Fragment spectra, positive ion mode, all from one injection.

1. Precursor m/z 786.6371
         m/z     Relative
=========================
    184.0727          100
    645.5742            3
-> Best ion formula, uncertain: C45H89NO7P+. Class: Glycerophospholipids. (p = 0.77).
Fragment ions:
  184.0727 = C5H15NO4P+

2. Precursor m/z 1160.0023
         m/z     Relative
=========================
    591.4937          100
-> Composition C70H136NaO10+; not identified further. This ion alone may not settle the call. Some main peaks are unassigned, so the spectrum may be mixed.

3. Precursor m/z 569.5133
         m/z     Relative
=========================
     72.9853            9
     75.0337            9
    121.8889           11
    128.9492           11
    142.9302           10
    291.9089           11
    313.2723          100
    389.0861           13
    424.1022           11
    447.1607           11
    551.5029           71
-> Best ion formula, uncertain: C35H69O5+.
Fragment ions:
  551.5029 = C35H67O4+ (loss of H2O)
  313.2723 = C19H37O3+

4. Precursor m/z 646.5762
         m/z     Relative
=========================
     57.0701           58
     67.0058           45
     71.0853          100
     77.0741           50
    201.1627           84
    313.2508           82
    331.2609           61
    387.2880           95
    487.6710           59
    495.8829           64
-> Best ion formula, uncertain: C41H76NO4+. (p = 0.59).
Fragment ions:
  331.2609 = C22H35O2+
  313.2508 = C22H33O+
  201.1627 = C15H21+
  71.0853 = C5H11+
  57.0701 = C4H9+

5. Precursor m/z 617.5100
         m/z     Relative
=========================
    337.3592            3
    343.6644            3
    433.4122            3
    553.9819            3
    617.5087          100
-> Composition C37H70NaO5+; not identified further. This ion alone may not settle the call.

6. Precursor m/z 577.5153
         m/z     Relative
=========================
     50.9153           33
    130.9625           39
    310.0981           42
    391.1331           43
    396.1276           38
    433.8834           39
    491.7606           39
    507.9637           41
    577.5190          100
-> Likely inorganic or metal-containing ion. (p = 0.65).

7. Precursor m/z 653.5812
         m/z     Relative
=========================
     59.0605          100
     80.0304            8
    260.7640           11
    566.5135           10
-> Best ion formula, uncertain: C39H77N2O5+. (p = 0.51).
Fragment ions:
  566.5135 = C35H68NO4+ (loss of C4H9NO)
  59.0605 = C2H7N2+

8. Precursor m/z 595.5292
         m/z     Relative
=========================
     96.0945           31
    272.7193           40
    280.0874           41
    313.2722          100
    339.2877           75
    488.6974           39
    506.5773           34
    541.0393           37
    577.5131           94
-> Ion C37H71O5+, likely [M+H]+ of C37H70O5; structure open.

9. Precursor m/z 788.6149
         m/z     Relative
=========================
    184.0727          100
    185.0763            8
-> Ion C44H87NO8P+, likely [M+H]+ of C44H86NO8P; structure open. (p = 0.85).
Fragment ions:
  184.0727 = C5H15NO4P+

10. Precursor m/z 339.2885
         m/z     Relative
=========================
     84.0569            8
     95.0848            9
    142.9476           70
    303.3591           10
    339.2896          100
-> Composition C21H39O3+; not identified further. Possibly formed in the source.

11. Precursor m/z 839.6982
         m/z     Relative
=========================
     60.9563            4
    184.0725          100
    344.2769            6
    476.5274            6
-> Likely the lipid SM 44:3;O2 (C49H95N2O6P, [M+H]+). (p = 0.81).
Fragment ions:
  184.0725 = C5H15NO4P+

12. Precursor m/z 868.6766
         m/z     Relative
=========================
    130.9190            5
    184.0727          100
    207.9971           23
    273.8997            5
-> Ion C50H95NO8P+, likely [M+H]+ of C50H94NO8P; structure open. (p = 0.81).
Fragment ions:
  184.0727 = C5H15NO4P+

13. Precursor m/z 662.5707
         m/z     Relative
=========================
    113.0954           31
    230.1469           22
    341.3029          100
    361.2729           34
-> Ion C41H76NO5+, likely [M+NH4]+ of C41H72O5; structure open. Class: Glycerolipids. (p = 0.82).
Fragment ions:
  361.2729 = C23H37O3+
  341.3029 = C21H41O3+
  113.0954 = C7H13O+

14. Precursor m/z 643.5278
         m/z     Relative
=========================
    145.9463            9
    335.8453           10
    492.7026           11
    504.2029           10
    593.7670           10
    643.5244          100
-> Composition C39H72NaO5+; not identified further. This ion alone may not settle the call.

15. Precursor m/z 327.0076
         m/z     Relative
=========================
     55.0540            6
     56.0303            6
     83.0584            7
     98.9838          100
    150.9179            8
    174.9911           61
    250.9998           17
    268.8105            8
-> Best ion formula, uncertain: C9H19Cl3O4P+. (p = 0.80).
Ranked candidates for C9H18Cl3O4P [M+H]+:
  Tris(2-chloropropyl) phosphate, CC(Cl)COP(=O)(OCC(C)Cl)OCC(C)Cl (0.38)
  Tris(1-chloro-2-propyl)phosphate, CC(CCl)OP(=O)(OC(C)CCl)OC(C)CCl (0.17)
  bis(1-chloropropan-2-yl) 2-chloropropyl phosphate, CC(Cl)COP(=O)(OC(C)CCl)OC(C)CCl (0.06)
  1-chloropropan-2-yl bis(2-chloropropyl) phosphate, CC(Cl)COP(=O)(OCC(C)Cl)OC(C)CCl (0.04)
  Tris(3-chloropropyl) phosphate, O=P(OCCCCl)(OCCCCl)OCCCCl (0.04)
  something else (0.31)
Fragment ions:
  55.0540 = C4H7+

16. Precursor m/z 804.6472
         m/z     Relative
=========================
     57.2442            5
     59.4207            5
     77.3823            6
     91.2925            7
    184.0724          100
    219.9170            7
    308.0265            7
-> Composition C45H91NO8P+; not identified further. Class: Glycerophospholipids. (p = 0.98).
Fragment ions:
  184.0724 = C5H15NO4P+

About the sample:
Organism: Homo sapiens
Acquired on: Thermo Q Exactive Orbitrap
Genotype: empty vector control
Strain: CWR22res
Extract: butanol-methanol 1:1
Material: prostate cancer cells
Run details: chromatography: Reversed phase; Acquity CSH C18 (100 x 2.1mm, 1.7um); condition: CWR22res_EV
Dataset: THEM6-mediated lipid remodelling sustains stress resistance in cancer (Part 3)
